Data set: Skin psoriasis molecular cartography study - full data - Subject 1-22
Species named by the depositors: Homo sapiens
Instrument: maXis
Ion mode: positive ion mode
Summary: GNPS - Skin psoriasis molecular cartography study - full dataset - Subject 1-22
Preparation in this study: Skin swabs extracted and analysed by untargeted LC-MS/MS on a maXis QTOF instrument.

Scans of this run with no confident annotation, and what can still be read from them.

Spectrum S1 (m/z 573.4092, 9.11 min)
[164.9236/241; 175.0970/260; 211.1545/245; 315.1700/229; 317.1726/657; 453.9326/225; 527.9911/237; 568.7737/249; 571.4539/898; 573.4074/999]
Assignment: Tentative composition C33H58NaO6+. This scan alone may not settle the call. Much of the strong signal is not assigned to this ion.

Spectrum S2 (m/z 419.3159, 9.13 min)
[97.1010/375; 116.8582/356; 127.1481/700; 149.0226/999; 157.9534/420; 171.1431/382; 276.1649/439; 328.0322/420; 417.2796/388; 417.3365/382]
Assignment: Likely formula C26H42O4 ([M+H]+, ion C26H43O4+). Much of the strong signal is not assigned to this ion.

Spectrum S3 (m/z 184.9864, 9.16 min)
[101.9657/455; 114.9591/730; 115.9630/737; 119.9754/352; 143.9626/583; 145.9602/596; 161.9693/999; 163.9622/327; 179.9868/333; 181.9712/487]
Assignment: Likely inorganic or metal-containing ion. This scan alone may not settle the call.

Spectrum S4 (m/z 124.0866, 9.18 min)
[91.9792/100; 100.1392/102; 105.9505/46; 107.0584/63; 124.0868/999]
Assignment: Likely formula C6H9N3 ([M+H]+, ion C6H10N3+).

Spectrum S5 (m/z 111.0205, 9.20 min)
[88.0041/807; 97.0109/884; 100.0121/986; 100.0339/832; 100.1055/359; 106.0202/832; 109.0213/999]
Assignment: Tentative composition C2H8O3P+. This scan alone may not settle the call. Much of the strong signal is not assigned to this ion.

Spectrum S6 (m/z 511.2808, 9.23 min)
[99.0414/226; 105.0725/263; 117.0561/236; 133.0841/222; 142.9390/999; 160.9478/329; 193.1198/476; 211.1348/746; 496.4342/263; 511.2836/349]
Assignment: Unknown.

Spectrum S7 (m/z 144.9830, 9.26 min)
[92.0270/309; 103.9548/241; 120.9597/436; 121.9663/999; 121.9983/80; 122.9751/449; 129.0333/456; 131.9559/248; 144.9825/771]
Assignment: Tentative composition C5H2N2NaS+. Much of the strong signal is not assigned to this ion.

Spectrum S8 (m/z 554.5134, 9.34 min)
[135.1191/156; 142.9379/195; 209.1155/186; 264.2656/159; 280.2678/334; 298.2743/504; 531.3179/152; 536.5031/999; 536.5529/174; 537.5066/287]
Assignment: Likely formula C34H67NO4 ([M+H]+, ion C34H68NO4+). Much of the strong signal is not assigned to this ion.

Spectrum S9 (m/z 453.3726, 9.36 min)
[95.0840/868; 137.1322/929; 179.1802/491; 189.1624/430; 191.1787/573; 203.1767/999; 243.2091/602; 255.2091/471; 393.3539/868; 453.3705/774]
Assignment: Tentative composition C31H49O2+. This scan alone may not settle the call.

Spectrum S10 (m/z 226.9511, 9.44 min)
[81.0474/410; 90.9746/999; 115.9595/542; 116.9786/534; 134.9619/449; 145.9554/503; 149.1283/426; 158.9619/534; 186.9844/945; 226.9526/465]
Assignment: Likely inorganic or metal-containing ion. This scan alone may not settle the call.

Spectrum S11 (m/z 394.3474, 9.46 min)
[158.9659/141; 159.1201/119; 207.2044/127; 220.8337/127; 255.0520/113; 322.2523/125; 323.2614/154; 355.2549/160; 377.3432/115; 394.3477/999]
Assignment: Tentative composition C28H44N+. This scan alone may not settle the call.

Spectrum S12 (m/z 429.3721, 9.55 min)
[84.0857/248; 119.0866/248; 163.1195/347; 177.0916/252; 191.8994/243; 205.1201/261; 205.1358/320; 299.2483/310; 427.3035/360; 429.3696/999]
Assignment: Tentative composition C29H49O2+. Much of the strong signal is not assigned to this ion.

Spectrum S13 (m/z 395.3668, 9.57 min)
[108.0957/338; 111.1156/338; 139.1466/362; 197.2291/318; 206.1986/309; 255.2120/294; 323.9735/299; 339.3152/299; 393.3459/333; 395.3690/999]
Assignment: Tentative composition C29H47+. Much of the strong signal is not assigned to this ion.

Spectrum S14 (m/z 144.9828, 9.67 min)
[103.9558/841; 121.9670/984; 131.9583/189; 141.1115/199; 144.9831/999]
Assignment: Tentative composition C5H2N2NaS+. Much of the strong signal is not assigned to this ion.

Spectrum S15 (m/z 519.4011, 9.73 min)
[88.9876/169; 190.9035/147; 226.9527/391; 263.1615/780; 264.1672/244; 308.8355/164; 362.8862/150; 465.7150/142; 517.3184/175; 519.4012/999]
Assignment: Tentative composition C32H55O5+. This scan alone may not settle the call. Much of the strong signal is not assigned to this ion.
